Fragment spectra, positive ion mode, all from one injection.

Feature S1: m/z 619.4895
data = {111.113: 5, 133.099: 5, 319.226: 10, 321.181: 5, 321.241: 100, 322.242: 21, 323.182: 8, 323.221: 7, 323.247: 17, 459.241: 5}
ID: Ion formula probably C38H67O6+. A better scan would help confirm this. RT = 463 s.
Fragment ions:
  323.221: C19H31O4+
  321.241: C20H33O3+
  319.226: C20H31O3+

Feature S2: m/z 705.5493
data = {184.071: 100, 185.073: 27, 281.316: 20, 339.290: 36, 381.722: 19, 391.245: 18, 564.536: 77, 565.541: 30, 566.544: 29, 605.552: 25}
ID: Ion formula probably C38H78N2O7P+. A better scan would help confirm this. RT = 495 s

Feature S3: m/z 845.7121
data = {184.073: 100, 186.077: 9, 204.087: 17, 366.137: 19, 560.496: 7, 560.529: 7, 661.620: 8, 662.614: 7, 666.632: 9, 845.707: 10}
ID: Probably PC O-40:2, C48H94NO7P, as [M+NH4]+. RT = 499 s.
Fragment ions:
  845.707: C48H98N2O7P+ precursor
  661.620: C42H81N2O3+

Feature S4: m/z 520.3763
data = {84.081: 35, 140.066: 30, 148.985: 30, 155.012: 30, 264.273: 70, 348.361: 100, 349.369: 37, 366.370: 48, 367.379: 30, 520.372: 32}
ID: Ion formula probably C27H55NO6P+. A better scan would help confirm this. Much of the strong signal is not assigned to this ion. RT = 510 s

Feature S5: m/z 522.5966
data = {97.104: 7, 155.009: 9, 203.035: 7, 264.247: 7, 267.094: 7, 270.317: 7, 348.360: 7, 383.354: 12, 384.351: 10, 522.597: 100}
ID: Ion formula probably C36H76N+. RT = 515 s

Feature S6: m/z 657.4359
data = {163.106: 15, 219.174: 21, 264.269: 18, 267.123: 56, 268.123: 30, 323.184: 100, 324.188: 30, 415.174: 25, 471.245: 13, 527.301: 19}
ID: Ion formula probably C39H61O8+. RT = 517 s.
Ranked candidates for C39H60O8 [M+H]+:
  CC(C)(C)c1cc(CCC(=O)OCC(CO)(CO)COC(=O)CCc2cc(C(C)(C)C)c(O)c(C(C)(C)C)c2)cc(C(C)(C)C)c1O 0.18
  CC(C)(C)c1cc(CCC(=O)OCC(C)(COC(=O)CCc2cc(C(C)(C)C)c(O)c(C(C)(C)C)c2)C(O)O)cc(C(C)(C)C)c1O 0.08
  CC(C)(C)c1cc(CCC(=O)OCOCCCOCOC(=O)CCc2cc(C(C)(C)C)c(O)c(C(C)(C)C)c2)cc(C(C)(C)C)c1O 0.03
  none of these 0.71
Fragment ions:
  527.301: C31H43O7+
  415.174: C23H27O7+
  323.184: C18H27O5+
  268.123: C21H16+•
  267.123: C14H19O5+
  219.174: C15H23O+

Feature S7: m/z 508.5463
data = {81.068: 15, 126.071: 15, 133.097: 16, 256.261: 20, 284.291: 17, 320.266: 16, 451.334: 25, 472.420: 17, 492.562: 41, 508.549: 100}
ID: Low-mass fragments fit 133.097 C5H13N2O2+. No confident formula. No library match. RT = 519 s

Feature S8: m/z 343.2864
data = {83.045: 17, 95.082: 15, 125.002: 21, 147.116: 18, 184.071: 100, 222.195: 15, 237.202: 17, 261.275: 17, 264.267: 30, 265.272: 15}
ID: No confident formula. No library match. RT = 529 s

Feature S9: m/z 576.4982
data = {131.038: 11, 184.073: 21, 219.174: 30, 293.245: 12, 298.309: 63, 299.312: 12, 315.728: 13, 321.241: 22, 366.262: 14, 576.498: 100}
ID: Ranked ion formulas (unconfirmed): C36H66NO4+ (score 0.68, explains 53%). Assuming C36H66NO4+: peaks explained: 366.262 C21H36NO4+, 321.241 C20H33O3+, 298.309 C19H40NO+, 293.245 C19H33O2+, 219.174 C15H23O+. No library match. RT = 534 s

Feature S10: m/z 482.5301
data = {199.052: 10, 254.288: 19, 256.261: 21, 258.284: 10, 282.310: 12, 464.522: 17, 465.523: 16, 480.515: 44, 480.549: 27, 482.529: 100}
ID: Composition C32H68NO+; not identified further. A better scan would help confirm this. RT = 537 s

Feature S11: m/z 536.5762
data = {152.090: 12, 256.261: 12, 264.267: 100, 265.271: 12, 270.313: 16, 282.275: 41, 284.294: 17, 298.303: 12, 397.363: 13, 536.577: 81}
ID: Ion formula probably C36H74NO+. RT = 548 s

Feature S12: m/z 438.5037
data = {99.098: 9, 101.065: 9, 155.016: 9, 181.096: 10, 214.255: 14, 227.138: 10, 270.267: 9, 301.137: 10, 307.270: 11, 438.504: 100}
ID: Ion formula probably C30H64N+. RT = 571 s

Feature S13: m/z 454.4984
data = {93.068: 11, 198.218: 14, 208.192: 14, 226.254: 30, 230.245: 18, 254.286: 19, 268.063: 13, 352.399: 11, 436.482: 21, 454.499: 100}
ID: Ion formula probably C30H64NO+. RT = 586 s

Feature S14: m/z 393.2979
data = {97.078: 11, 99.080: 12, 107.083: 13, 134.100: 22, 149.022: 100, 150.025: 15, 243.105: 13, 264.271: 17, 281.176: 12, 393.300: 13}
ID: Ion formula probably C22H42NaO4+. The call may need more than this one scan. RT = 595 s

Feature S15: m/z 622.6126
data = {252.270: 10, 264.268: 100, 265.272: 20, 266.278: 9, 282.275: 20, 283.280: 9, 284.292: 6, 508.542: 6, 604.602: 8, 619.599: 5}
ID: Probably Cer 40:1;O2, C40H79NO3, as [M+H]+. RT = 620 s.
Fragment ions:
  604.602: C40H78NO2+ (H2O lost)
  508.542: C34H70NO+
  264.268: C18H34N+
  252.270: C17H34N+

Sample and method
Study organism: Pseudomonas aeruginosa group
Mass spectrometer: maXis
Health: cystic fibrosis
Setting: pH 5.5
Material: sputum culture in artificial CF medium
Study: WinCF pH Experiments
